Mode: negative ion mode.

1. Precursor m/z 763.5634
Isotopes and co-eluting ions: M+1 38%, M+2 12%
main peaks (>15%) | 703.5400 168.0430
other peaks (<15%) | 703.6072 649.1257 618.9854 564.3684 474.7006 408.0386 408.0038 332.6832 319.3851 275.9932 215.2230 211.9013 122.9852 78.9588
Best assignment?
C40H80N2O9P-; most likely C39H79N2O7P as [M+HCOO]-. No structure assigned. Confidence 0.88. tR 648 s. Energy setting: 30.
Peak formulas, by exact mass: 78.9588 O3P- | 168.0430 C4H11NO4P- | 703.5400 C38H76N2O7P- loss of C2H4O2

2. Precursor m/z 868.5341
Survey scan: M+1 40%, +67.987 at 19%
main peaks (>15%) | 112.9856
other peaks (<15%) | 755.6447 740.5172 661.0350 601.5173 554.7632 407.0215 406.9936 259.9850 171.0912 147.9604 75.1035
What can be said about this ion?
Best ion formula, uncertain: C46H79NO12P-. A better scan would help confirm this. Some main peaks are unassigned, so the spectrum may be mixed. tR 650 s. Energy setting: 30.

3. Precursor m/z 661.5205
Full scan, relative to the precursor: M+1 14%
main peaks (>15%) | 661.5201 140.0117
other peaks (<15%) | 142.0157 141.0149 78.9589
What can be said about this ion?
Likely the lipid PE-Cer 34:1;O2 (C36H73N2O6P, [M-H]-). The selected precursor is its M+2 isotope peak. Confidence 0.74. tR 651 s. Energy setting: 30.

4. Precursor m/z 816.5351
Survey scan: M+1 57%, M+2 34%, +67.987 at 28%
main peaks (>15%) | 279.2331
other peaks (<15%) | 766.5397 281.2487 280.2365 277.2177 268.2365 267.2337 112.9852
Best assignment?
Best ion formula, uncertain: C44H80ClNO8P-. Confidence 0.66. tR 651 s. Energy setting: 30.
Peak formulas, by exact mass: 267.2337 C17H31O2- | 277.2177 C18H29O2- | 279.2331 C18H31O2-

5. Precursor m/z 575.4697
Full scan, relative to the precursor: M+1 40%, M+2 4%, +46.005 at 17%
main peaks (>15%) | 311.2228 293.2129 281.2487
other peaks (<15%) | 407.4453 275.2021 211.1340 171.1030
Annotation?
Best ion formula, uncertain: C36H63O5-. Confidence 0.84. tR 651 s. Energy setting: 30.
Peak formulas, by exact mass: 171.1030 C9H15O3- | 211.1340 C12H19O3- | 281.2487 C18H33O2- | 293.2129 C18H29O3- | 311.2228 C18H31O4-

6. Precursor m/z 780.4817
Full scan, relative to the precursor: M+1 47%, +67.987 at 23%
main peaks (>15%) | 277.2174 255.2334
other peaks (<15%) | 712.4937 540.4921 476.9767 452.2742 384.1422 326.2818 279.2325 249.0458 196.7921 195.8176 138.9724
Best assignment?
Best ion formula, uncertain: C42H71NO10P-. A better scan would help confirm this. Confidence 0.77. tR 652 s. Energy setting: 30.
Peak formulas, by exact mass: 255.2334 C16H31O2- | 277.2174 C18H29O2- | 279.2325 C18H31O2-

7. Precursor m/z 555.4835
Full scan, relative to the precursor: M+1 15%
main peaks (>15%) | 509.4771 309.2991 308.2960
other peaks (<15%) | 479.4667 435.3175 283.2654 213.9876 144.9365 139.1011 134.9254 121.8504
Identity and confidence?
Ion formula C33H64NO5-; adduct and structure open. The selected precursor is its M+1 isotope peak. tR 652 s. Energy setting: 30.

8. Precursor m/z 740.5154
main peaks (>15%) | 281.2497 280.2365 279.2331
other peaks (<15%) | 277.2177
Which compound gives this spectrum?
Likely the lipid PE 36:4 (C41H74NO8P, [M-H]-). The selected precursor is its M+2 isotope peak. Confidence 0.73. tR 653 s. Energy setting: 30.

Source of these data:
Source: Helicoverpa armigera
MS platform: Thermo Fusion Tribrid Orbitrap
Run details: treatment: artificial diet with rCanPI-7 protease inhibitor; material: whole larvae; method: negative mode; time: late response (48 h); medium: artificial diet; sample source: Late
Project: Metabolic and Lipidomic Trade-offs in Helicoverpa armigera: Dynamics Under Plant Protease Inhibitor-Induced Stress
